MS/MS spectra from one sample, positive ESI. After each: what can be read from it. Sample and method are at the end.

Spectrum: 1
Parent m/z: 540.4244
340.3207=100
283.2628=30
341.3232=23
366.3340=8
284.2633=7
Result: Ion formula probably C31H58NO6+. This scan alone may not settle the call. (p = 0.83). tR 451 s.
Fragment ions: 340.3207: C21H42NO2+; 283.2628: C18H35O2+

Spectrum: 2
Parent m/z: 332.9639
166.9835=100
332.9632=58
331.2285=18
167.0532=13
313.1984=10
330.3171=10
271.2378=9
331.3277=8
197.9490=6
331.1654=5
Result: Likely inorganic or metal-containing ion. (p = 0.80). tR 438 s.

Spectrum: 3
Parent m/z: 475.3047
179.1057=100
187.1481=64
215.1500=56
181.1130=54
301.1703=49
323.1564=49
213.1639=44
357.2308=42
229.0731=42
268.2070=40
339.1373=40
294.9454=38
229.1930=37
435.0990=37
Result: Ion formula probably C28H43O6+. Another ion of the same compound would help confirm this. Much of the strong signal is not assigned to this ion. tR 416 s.

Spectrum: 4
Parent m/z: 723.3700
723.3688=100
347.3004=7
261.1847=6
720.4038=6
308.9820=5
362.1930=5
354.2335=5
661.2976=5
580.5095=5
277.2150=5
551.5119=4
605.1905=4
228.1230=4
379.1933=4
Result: Ion formula probably C36H60KO12+. Another ion of the same compound would help confirm this. tR 476 s.

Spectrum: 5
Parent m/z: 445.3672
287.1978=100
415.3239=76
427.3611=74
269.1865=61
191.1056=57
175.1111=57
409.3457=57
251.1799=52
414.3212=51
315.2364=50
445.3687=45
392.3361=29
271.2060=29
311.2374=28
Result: Ion formula probably C29H49O3+. Much of the strong signal is not assigned to this ion. tR 431 s.

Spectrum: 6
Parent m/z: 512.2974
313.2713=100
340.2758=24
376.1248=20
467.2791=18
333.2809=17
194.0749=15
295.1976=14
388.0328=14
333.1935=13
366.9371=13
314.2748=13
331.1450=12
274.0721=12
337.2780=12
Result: Ion formula probably C23H47NO9P+. This scan alone may not settle the call. tR 386 s.

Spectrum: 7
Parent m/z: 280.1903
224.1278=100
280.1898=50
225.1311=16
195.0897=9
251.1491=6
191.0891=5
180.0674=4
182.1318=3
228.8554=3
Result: Ion C16H26NO3+, likely [M+H]+ of C16H25NO3; structure open. This scan alone may not settle the call. (p = 0.72). tR 388 s.
Fragment ions: 280.1898: C16H26NO3+ (precursor); 224.1278: C12H18NO3+

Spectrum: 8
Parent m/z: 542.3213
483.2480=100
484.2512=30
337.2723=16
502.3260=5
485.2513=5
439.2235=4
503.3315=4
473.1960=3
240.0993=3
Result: Ion C26H50NNaO7P+, likely [M+Na]+ of C26H50NO7P; structure open. Likely class: Glycerophospholipids. (p = 0.93). tR 379 s.
Fragment ions: 483.2480: C23H41NaO7P+

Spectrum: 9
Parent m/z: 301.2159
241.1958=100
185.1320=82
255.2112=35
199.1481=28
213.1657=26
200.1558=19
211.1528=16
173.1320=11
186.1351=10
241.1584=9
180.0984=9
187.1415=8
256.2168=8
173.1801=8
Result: Ion C20H29O2+, likely [M+H]+ of C20H28O2; structure open. (p = 0.90). tR 433 s.
Fragment ions: 255.2112: C19H27+; 241.1958: C18H25+; 241.1584: C17H21O+; 200.1558: C15H20+•; 199.1481: C15H19+; 185.1320: C14H17+; 173.1320: C13H17+
Structure candidates for C20H28O2 [M+H]+, most likely first: dehydroabietic acid, CC(C)c1ccc2c(c1)CCC1C(C)(C(=O)O)CCCC21C, p=0.11; CC(C)c1ccc2c(c1)CC(O)C1C(C)(C=O)CCCC21C, p=0.04; CC(C)c1ccc2c(c1)CCC1C2(C)CCC(O)C1(C)C=O, p=0.04; other, p=0.81

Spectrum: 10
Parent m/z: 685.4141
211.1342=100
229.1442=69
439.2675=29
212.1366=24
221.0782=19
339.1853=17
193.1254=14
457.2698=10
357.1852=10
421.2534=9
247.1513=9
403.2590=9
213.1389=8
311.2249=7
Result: Ion formula probably C36H61O12+. Another ion of the same compound would help confirm this. tR 475 s.

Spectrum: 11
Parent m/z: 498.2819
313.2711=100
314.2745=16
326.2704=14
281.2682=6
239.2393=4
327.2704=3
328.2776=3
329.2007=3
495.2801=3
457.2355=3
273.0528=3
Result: Composition C22H45NO9P+; not identified further. tR 382 s.

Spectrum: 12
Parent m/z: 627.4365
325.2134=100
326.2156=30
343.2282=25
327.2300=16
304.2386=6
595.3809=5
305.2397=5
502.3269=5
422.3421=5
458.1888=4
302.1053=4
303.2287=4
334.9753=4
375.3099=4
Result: Ion formula probably C40H60NaO4+. This scan alone may not settle the call. (p = 0.80). tR 469 s.
Fragment ions: 325.2134: C20H30NaO2+

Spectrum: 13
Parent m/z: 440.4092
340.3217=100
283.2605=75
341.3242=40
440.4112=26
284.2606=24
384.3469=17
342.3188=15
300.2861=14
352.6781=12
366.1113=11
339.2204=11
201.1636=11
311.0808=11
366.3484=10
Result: Ion formula probably C27H54NO3+. tR 443 s.

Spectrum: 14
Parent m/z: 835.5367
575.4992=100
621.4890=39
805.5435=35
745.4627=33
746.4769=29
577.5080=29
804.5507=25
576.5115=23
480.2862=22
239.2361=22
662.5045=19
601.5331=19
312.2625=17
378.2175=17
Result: Ion formula probably C43H80O13P+. This scan alone may not settle the call. tR 473 s.

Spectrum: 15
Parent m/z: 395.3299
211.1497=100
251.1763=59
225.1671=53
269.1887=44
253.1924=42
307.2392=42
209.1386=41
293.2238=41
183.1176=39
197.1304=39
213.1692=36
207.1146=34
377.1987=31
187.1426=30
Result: Ion formula probably C28H43O+. This scan alone may not settle the call. Much of the strong signal is not assigned to this ion. tR 471 s.

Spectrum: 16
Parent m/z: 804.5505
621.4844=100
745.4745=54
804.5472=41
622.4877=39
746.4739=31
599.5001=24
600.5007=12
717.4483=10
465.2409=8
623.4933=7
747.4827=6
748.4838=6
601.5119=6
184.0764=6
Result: A weak lead: PC 36:4, C44H80NO8P, [M+Na]+. (p = 0.54). tR 465 s.
Fragment ions: 804.5472: C44H80NNaO8P+ (precursor); 746.4739: C40H70NNaO8P+; 745.4745: C41H71NaO8P+; 717.4483: C39H67NaO8P+; 465.2409: C25H38O6P+; 184.0764: C12H10NO+

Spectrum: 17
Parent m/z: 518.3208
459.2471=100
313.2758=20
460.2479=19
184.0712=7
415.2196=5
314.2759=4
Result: A weak lead: LPC 16:0, C24H50NO7P, [M+Na]+. (p = 0.58). tR 392 s.
Fragment ions: 459.2471: C21H41NaO7P+; 415.2196: C19H37NaO6P+; 313.2758: C22H35N+•

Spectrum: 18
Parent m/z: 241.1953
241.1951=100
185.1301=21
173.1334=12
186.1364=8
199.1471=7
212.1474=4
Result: Composition C18H25+; not identified further. This scan alone may not settle the call. tR 434 s.

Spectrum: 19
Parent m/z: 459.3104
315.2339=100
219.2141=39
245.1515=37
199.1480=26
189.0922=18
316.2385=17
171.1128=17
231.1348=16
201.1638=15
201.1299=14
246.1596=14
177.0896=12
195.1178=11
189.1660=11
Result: Composition C28H43O5+; not identified further. This scan alone may not settle the call. tR 480 s.

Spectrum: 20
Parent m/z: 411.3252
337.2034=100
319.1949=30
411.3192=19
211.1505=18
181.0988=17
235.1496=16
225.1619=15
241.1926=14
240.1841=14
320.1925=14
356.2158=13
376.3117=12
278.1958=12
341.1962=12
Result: Composition C28H43O2+; not identified further. This scan alone may not settle the call. Much of the strong signal is not assigned to this ion. tR 480 s.

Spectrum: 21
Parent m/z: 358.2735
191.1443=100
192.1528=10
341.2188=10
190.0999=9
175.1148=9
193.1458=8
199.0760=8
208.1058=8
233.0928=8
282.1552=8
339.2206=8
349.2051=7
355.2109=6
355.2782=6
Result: Ion formula probably C23H36NO2+. This scan alone may not settle the call. tR 447 s.

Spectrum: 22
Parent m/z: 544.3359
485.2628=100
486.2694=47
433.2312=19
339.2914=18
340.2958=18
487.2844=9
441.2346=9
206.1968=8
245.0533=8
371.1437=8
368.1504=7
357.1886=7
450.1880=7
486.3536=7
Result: Ion C26H52NNaO7P+, likely [M+Na]+ of C26H52NO7P; structure open. Likely class: Glycerophospholipids. (p = 0.78). tR 402 s.
Fragment ions: 485.2628: C23H43NaO7P+; 433.2312: C19H39NaO7P+; 339.2914: C24H37N+•

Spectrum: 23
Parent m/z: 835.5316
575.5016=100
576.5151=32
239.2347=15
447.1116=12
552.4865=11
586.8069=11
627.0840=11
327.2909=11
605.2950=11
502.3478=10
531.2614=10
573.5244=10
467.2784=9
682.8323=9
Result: Ion C43H80O13P+, likely [M+H]+ of C43H79O13P; structure open. tR 442 s.

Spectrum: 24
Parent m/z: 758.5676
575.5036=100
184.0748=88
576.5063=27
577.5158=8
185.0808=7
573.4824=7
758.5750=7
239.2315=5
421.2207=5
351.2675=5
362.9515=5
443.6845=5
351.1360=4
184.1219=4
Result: Ion C42H81NO8P+, likely [M+H]+ of C42H80NO8P; structure open. Likely class: Glycerophospholipids. (p = 0.86). tR 443 s.
Fragment ions: 758.5750: C42H81NO8P+ (precursor); 577.5158: C37H69O4+; 575.5036: C37H67O4+; 351.2675: C25H35O+; 184.0748: C12H10NO+

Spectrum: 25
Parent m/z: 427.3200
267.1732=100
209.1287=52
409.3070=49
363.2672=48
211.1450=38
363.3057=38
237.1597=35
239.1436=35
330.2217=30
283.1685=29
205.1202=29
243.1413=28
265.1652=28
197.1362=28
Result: Ion formula probably C28H43O3+. tR 466 s.

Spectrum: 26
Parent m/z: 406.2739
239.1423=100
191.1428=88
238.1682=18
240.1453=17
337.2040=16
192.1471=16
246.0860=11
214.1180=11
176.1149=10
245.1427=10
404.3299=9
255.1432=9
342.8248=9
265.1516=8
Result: Ion formula probably C27H36NO2+. This scan alone may not settle the call. (p = 0.71). tR 443 s.
Fragment ions: 337.2040: C22H27NO2+•; 239.1423: C17H19O+; 191.1428: C13H19O+

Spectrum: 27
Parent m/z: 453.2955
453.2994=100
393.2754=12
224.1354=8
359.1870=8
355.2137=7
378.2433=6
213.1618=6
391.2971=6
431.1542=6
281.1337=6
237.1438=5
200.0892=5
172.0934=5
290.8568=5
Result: Ion formula probably C27H42NaO4+. Another ion of the same compound would help confirm this. tR 452 s.

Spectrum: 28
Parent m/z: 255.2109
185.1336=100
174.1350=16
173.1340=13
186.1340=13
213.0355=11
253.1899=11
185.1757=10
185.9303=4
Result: Ion formula probably C19H27+. May be an in-source fragment. tR 433 s.

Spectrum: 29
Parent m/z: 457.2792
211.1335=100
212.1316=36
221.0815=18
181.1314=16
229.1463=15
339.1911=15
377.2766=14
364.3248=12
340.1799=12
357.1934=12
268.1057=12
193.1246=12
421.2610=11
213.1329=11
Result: Composition C24H41O8+; not identified further. This scan alone may not settle the call. Much of the strong signal is not assigned to this ion. tR 410 s.

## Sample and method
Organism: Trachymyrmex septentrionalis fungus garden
Acquired on: maXis
Study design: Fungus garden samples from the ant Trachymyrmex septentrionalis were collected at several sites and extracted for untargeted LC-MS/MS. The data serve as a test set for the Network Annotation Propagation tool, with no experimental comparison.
Extract: dichloromethane/methanol
Material: fungus garden
Method: C18 reversed phase, ESI, maXis Q-TOF
Project: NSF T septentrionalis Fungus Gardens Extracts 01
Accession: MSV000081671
